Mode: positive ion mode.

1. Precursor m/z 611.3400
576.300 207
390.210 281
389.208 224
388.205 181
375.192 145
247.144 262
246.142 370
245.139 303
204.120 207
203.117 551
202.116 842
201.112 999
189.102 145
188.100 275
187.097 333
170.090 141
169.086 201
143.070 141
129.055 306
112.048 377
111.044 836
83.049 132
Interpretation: Low-mass fragments fit 169.086 C9H13O3+, 143.070 C7H11O3+, 129.055 C6H9O3+, 111.044 C6H7O2+, 83.049 C5H7O+. Observed at 579 s.

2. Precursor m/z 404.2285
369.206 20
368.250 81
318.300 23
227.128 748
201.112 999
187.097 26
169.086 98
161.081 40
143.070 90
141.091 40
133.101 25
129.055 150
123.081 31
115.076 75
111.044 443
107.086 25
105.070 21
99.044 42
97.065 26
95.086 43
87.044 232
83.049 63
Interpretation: Low-mass fragments fit 169.086 C9H13O3+, 143.070 C7H11O3+, 129.055 C6H9O3+, 115.076 C6H11O2+, 111.044 C6H7O2+, 87.044 C4H7O2+, 83.049 C5H7O+. Observed at 589 s.

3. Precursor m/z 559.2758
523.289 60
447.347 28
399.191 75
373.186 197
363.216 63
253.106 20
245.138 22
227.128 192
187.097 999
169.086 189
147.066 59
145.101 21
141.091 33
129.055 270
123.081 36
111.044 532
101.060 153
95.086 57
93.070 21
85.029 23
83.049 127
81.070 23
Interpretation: Low-mass fragments fit 169.086 C9H13O3+, 147.066 C6H11O4+, 129.055 C6H9O3+, 111.044 C6H7O2+, 101.060 C5H9O2+, 95.086 C7H11+, 83.049 C5H7O+. Observed at 602 s.

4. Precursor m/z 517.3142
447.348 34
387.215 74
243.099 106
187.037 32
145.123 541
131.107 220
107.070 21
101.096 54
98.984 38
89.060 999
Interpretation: Low-mass fragments fit 145.123 C8H17O2+, 131.107 C7H15O2+, 101.096 C6H13O+, 89.060 C4H9O2+. Observed at 603 s.

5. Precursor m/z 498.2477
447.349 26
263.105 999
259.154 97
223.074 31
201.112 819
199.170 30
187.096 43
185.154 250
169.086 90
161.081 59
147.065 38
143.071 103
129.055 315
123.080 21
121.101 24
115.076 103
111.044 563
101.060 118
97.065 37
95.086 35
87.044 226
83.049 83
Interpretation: Low-mass fragments fit 169.086 C9H13O3+, 161.081 C7H13O4+, 143.071 C7H11O3+, 129.055 C6H9O3+, 115.076 C6H11O2+, 111.044 C6H7O2+, 101.060 C5H9O2+, 87.044 C4H7O2+, 83.049 C5H7O+. Observed at 610 s.

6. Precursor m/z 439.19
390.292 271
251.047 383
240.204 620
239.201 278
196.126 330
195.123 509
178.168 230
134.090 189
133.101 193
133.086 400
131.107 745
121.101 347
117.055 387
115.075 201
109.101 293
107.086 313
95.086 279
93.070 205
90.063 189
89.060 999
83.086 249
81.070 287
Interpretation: Low-mass fragments fit 133.101 C10H13+, 133.086 C6H13O3+, 131.107 C7H15O2+, 121.101 C9H13+, 117.055 C5H9O3+, 115.075 C6H11O2+, 109.101 C8H13+, 107.086 C8H11+, 95.086 C7H11+, 93.070 C7H9+, 89.060 C4H9O2+, 83.086 C6H11+, 81.070 C6H9+. Observed at 611 s.

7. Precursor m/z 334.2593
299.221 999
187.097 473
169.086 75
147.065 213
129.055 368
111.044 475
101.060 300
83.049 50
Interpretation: Low-mass fragments fit 147.065 C6H11O4+, 129.055 C6H9O3+, 111.044 C6H7O2+, 101.060 C5H9O2+, 83.049 C5H7O+. Observed at 617 s.

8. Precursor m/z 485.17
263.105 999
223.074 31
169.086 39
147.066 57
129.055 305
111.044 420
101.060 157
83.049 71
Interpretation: Low-mass fragments fit 147.066 C6H11O4+, 129.055 C6H9O3+, 111.044 C6H7O2+, 101.060 C5H9O2+, 83.049 C5H7O+. Observed at 623 s.

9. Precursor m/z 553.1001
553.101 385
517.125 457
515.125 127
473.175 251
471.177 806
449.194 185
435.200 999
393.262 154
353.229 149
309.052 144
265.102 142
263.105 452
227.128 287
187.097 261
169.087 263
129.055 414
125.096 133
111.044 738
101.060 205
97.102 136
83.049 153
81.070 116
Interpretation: Low-mass fragments fit 169.087 C9H13O3+, 129.055 C6H9O3+, 125.096 C8H13O+, 111.044 C6H7O2+, 101.060 C5H9O2+, 97.102 C7H13+, 83.049 C5H7O+, 81.070 C6H9+. Observed at 626 s.

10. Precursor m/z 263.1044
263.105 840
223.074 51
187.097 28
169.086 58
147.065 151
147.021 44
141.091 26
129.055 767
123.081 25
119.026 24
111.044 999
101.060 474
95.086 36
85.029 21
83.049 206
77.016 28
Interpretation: Low-mass fragments fit 169.086 C9H13O3+, 147.065 C6H11O4+, 129.055 C6H9O3+, 111.044 C6H7O2+, 101.060 C5H9O2+, 83.049 C5H7O+. Observed at 634 s.

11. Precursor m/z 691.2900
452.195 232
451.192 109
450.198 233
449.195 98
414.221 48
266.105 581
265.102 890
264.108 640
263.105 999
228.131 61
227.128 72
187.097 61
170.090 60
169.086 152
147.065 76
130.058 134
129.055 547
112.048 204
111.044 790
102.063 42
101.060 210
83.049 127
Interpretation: Low-mass fragments fit 169.086 C9H13O3+, 147.065 C6H11O4+, 129.055 C6H9O3+, 111.044 C6H7O2+, 101.060 C5H9O2+, 83.049 C5H7O+. Observed at 635 s.

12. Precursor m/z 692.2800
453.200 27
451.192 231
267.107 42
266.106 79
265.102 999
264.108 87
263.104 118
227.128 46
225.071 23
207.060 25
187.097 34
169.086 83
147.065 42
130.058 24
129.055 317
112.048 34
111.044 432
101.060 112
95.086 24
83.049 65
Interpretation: Low-mass fragments fit 169.086 C9H13O3+, 129.055 C6H9O3+, 111.044 C6H7O2+, 101.060 C5H9O2+, 83.049 C5H7O+. Observed at 635 s.

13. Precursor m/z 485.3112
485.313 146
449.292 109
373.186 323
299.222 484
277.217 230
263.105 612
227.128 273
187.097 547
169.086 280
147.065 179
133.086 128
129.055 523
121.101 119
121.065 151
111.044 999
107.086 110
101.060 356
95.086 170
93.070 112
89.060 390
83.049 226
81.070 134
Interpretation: Low-mass fragments fit 169.086 C9H13O3+, 147.065 C6H11O4+, 133.086 C6H13O3+, 129.055 C6H9O3+, 121.101 C9H13+, 121.065 C8H9O+, 111.044 C6H7O2+, 107.086 C8H11+, 101.060 C5H9O2+, 95.086 C7H11+, 93.070 C7H9+, 89.060 C4H9O2+, 83.049 C5H7O+, 81.070 C6H9+. Observed at 640 s.

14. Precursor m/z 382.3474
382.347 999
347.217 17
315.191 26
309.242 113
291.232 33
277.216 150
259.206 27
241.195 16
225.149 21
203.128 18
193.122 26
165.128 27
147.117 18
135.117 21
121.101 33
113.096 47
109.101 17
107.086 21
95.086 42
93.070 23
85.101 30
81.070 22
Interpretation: Low-mass fragments fit 165.128 C11H17O+, 147.117 C11H15+, 135.117 C10H15+, 121.101 C9H13+, 113.096 C7H13O+, 109.101 C8H13+, 107.086 C8H11+, 95.086 C7H11+, 93.070 C7H9+, 85.101 C6H13+, 81.070 C6H9+. Observed at 642 s.

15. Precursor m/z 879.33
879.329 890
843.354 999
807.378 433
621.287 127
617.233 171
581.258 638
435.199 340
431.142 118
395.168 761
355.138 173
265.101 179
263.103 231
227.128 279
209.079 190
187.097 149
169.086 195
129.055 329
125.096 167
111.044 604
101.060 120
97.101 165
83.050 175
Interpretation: Low-mass fragments fit 169.086 C9H13O3+, 129.055 C6H9O3+, 125.096 C8H13O+, 111.044 C6H7O2+, 101.060 C5H9O2+, 97.101 C7H13+, 83.050 C5H7O+. Observed at 643 s.

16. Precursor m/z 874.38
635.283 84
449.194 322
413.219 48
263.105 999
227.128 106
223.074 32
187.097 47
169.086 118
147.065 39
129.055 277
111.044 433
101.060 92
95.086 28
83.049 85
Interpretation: Low-mass fragments fit 169.086 C9H13O3+, 129.055 C6H9O3+, 111.044 C6H7O2+, 101.060 C5H9O2+, 83.049 C5H7O+. Observed at 644 s.

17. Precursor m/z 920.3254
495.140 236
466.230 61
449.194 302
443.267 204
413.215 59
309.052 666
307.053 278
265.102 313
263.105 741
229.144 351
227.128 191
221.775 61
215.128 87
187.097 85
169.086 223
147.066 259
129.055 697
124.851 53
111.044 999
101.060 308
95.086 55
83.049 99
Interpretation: Low-mass fragments fit 147.066 C6H11O4+, 129.055 C6H9O3+, 111.044 C6H7O2+, 101.060 C5H9O2+, 95.086 C7H11+, 83.049 C5H7O+. Observed at 646 s.

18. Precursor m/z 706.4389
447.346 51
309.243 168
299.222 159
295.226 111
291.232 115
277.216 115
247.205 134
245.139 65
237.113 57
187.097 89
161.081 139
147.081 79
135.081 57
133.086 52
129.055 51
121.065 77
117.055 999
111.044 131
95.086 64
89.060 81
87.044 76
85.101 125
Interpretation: Low-mass fragments fit 161.081 C7H13O4+, 135.081 C9H11O+, 133.086 C6H13O3+, 129.055 C6H9O3+, 121.065 C8H9O+, 117.055 C5H9O3+, 111.044 C6H7O2+, 95.086 C7H11+, 89.060 C4H9O2+, 87.044 C4H7O2+, 85.101 C6H13+. Observed at 651 s.

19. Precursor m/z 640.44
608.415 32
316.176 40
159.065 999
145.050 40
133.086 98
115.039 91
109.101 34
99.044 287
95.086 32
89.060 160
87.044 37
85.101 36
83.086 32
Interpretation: Low-mass fragments fit 159.065 C7H11O4+, 133.086 C6H13O3+, 115.039 C5H7O3+, 99.044 C5H7O2+, 89.060 C4H9O2+. Observed at 676 s.

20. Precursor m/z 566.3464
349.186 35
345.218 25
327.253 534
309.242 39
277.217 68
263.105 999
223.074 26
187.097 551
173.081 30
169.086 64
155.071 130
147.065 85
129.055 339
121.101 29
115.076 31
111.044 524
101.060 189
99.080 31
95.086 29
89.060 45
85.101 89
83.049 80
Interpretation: Low-mass fragments fit 169.086 C9H13O3+, 155.071 C8H11O3+, 147.065 C6H11O4+, 129.055 C6H9O3+, 111.044 C6H7O2+, 101.060 C5H9O2+, 85.101 C6H13+, 83.049 C5H7O+. Observed at 676 s.

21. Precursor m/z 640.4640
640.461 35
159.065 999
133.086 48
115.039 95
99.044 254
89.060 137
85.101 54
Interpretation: Low-mass fragments fit 159.065 C7H11O4+, 115.039 C5H7O3+, 99.044 C5H7O2+, 89.060 C4H9O2+, 85.101 C6H13+. Observed at 679 s.

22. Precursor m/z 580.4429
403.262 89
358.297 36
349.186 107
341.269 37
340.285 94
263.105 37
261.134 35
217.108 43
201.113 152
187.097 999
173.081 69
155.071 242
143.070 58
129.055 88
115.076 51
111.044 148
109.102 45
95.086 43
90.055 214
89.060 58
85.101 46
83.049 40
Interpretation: Low-mass fragments fit 173.081 C8H13O4+, 155.071 C8H11O3+, 143.070 C7H11O3+, 129.055 C6H9O3+, 115.076 C6H11O2+, 111.044 C6H7O2+, 90.055 C3H8NO2+, 89.060 C4H9O2+. Observed at 689 s.

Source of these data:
Source given for the study: environmental samples
Acquired on: Q Exactive
Study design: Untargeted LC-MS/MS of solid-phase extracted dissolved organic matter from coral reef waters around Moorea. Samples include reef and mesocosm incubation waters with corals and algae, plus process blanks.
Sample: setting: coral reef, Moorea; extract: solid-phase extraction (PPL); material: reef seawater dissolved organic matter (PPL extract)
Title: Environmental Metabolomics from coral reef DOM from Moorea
